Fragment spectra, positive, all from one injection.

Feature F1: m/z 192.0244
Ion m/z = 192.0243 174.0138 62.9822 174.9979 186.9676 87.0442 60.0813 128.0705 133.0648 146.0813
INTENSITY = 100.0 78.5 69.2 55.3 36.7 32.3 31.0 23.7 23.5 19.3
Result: Precursor loses NH3 to 174.9979, H2O to 174.0138, C5H7NO3 to 62.9822. Retention 0.3 min.

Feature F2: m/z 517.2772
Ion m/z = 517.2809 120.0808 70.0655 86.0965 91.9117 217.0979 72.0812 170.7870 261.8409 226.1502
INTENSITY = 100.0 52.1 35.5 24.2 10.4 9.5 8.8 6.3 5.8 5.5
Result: Ion C28H38N4NaO4+, likely [M+Na]+ of C28H38N4O4; structure open. This ion alone may not settle the call. (p = 0.86). Retention 2.5 min.
Peak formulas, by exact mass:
- 70.0655: C4H8N+
- 72.0812: C4H10N+
- 86.0965: C5H12N+
- 120.0808: C8H10N+
- 517.2809: C28H38N4NaO4+ (precursor)

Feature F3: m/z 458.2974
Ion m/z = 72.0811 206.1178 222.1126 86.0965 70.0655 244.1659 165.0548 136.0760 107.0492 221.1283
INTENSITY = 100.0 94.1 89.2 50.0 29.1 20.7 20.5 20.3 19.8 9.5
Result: Ion C21H40N5O6+, likely [M+H]+ of C21H39N5O6; structure open. Likely class: Polypeptides. This scan alone may not settle the call. (p = 0.85). Retention 2.6 min.
Candidates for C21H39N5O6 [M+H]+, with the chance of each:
- CC(C)CC(N)C(=O)NC(C(=O)N1CCCC1C(=O)NC(CCCCN)C(=O)O)C(C)O (in silico) (10%)
- none of these (90%)
Peak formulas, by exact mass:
- 70.0655: C4H8N+
- 72.0811: C4H10N+
- 86.0965: C5H12N+
- 107.0492: C7H7O+
- 136.0760: C8H10NO+
- 165.0548: C9H9O3+
- 206.1178: C12H16NO2+
- 221.1283: C12H17N2O2+
- 222.1126: C12H16NO3+
- 244.1659: C11H22N3O3+

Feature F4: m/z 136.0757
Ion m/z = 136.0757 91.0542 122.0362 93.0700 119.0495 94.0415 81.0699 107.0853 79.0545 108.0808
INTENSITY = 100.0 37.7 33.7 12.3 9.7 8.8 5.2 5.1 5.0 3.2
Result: The ion is C8H10NO+. This scan alone may not settle the call. (p = 0.97). Retention 2.8 min.
Peak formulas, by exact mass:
- 79.0545: C6H7+ (C2H3NO lost)
- 81.0699: C6H9+ (C2HNO lost)
- 91.0542: C7H7+ (CH3NO lost)
- 93.0700: C7H9+ (HNCO lost)
- 94.0415: C6H6O+•
- 108.0808: C7H10N+ (CO lost)
- 119.0495: C8H7O+ (NH3 lost)
- 136.0757: C8H10NO+ (precursor)

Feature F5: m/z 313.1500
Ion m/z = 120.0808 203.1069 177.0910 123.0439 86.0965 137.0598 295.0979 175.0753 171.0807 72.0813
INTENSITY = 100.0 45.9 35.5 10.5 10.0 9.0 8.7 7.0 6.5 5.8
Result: Formula candidates: C13H21N4O5+ 0.24. Fragments with one fitting formula: 120.0808 C8H10N+, 86.0965 C5H12N+, 72.0813 C4H10N+. Retention 2.9 min.

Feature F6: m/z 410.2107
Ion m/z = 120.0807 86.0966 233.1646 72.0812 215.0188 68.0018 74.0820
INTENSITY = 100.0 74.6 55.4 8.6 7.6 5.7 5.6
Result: Ion C20H32N3O4S+, likely [M+H]+ of C20H31N3O4S; structure open. Likely class: Polypeptides. (p = 0.98). Retention 3.1 min.
Candidates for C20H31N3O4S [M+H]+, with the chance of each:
- Leu-Phe-Met, CSCCC(NC(=O)C(Cc1ccccc1)NC(=O)C(N)CC(C)C)C(=O)O (6%)
- Ile-Phe-Met, CCC(C)C(N)C(=O)NC(Cc1ccccc1)C(=O)NC(CCSC)C(=O)O (6%)
- none of these (88%)
Peak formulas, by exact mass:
- 72.0812: C4H10N+
- 86.0966: C5H12N+
- 120.0807: C8H10N+
- 233.1646: C14H21N2O+

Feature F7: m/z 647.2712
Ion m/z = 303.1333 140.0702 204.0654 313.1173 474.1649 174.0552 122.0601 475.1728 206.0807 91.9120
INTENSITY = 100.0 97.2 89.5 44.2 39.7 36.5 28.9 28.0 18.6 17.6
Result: Ion C34H39N4O9+, likely [M+H]+ of C34H38N4O9; structure open. (p = 0.79). Retention 3.2 min.
Candidates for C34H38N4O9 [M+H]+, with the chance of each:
- COC(=O)C1C(=O)c2c([nH]c(Cc3[nH]c(C=O)c(C)c3CCO)c2C)C1c1[nH]c(C=C2NC(=O)C(CO)=C2C)c(C)c1CCC(=O)O (in silico) (15%)
- none of these (85%)
Peak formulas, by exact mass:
- 122.0601: C7H8NO+
- 140.0702: C7H10NO2+
- 174.0552: C10H8NO2+
- 204.0654: C11H10NO3+
- 206.0807: C11H12NO3+
- 303.1333: C16H19N2O4+
- 313.1173: C17H17N2O4+
- 474.1649: C26H24N3O6+
- 475.1728: C23H27N2O9+

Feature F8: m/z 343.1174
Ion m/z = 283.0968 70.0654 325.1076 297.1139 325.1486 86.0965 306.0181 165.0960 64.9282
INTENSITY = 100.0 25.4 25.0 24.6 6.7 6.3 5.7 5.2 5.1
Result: Formula candidates: C17H21ClN2NaO2+ 0.12; C20H15N4O2+ 0.10. Precursor loses H2O to 325.1076, C2H4O2 to 283.0968. Fragments with one fitting formula: 86.0965 C5H12N+, 70.0654 C4H8N+. Retention 3.3 min.

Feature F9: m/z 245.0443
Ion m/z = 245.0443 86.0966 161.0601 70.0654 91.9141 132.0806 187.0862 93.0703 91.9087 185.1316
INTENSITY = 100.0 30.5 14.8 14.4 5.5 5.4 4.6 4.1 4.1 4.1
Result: Fragments with one fitting formula: 93.0703 C7H9+, 70.0654 C4H8N+. Retention 3.4 min.

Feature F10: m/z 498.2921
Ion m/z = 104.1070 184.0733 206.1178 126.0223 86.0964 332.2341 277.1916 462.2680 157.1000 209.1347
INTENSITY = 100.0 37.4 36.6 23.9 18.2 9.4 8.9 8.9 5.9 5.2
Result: Fragments with one fitting formula: 104.1070 C5H14NO+, 86.0964 C5H12N+. Retention 3.5 min.

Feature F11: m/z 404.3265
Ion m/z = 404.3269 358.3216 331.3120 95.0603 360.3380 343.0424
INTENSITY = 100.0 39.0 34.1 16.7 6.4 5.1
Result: Formula candidates: C24H42N3O2+ 0.84. Top candidate: [M+H]+ of C24H41N3O2. If C24H42N3O2+: assigned ions: 360.3380 C23H42N3+, 358.3216 C23H40N3+, 331.3120 C22H39N2+, 95.0603 C5H7N2+. Precursor loses CO2 to 360.3380, CH2O2 to 358.3216. Retention 5.5 min.

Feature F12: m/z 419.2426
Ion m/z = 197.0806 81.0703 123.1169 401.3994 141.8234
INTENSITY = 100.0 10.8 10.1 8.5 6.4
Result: Best ion formula, uncertain: C24H35O6+. (p = 0.82). Retention 6.7 min.
Peak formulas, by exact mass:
- 81.0703: C6H9+
- 123.1169: C9H15+
- 197.0806: C10H13O4+

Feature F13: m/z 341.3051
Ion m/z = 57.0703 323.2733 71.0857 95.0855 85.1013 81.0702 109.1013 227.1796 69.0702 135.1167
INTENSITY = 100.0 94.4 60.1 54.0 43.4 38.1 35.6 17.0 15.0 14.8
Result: Fragments with one fitting formula: 135.1167 C10H15+, 109.1013 C8H13+, 95.0855 C7H11+, 85.1013 C6H13+, 81.0702 C6H9+, 71.0857 C5H11+, 69.0702 C5H9+, 57.0703 C4H9+. Retention 6.7 min.

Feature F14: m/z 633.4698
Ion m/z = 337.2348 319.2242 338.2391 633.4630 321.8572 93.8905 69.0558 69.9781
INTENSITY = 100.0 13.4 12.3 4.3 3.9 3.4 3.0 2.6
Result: Ion C36H66NaO7+, likely [M+Na]+ of C36H66O7; structure open. (p = 0.71). Retention 7.5 min.
Candidates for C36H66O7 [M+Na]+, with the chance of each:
- CCCCCC=CCC(O)C(O)CCCCCCCC(=O)OC(CCCCCCCC(=O)O)C(O)CC=CCCCCC (in silico) (6%)
- CCCCCC=CCC(O)C(O)CCCCCCCC(=O)OC(CC=CCCCCC)C(O)CCCCCCCC(=O)O (in silico) (3%)
- CCCCCCC(O)CC=CCCCCCCC(O)C(=O)OC(CCCCCCC=CCC(O)CCCCCC)C(=O)O (in silico) (3%)
- none of these (88%)
Peak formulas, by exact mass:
- 319.2242: C18H32NaO3+
- 337.2348: C18H34NaO4+
- 633.4630: C36H66NaO7+ (precursor)

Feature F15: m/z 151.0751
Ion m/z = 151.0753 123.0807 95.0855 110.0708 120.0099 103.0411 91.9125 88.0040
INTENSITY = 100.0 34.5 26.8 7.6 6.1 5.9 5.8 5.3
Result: The ion is C9H11O2+. This scan alone may not settle the call. (p = 0.97). Retention 9.1 min.
Peak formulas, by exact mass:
- 95.0855: C7H11+ (C2O2 lost)
- 123.0807: C8H11O+ (CO lost)
- 151.0753: C9H11O2+ (precursor)

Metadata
Sample origin: Mus musculus
Instrument: Q Exactive
Setting: normal light:dark cycle
Time: day -1
Method: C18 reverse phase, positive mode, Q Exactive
Social defeat: SHC
Strain: C57BL/6N
Latitude and longitude as deposited: 40.10 N, 107.25 W
Treatment: vehicle (borate-buffered saline)
Material: feces
Data set: ONR Primary - Stool
Tags: GNPS, stool, sleep, metabolomics
Repository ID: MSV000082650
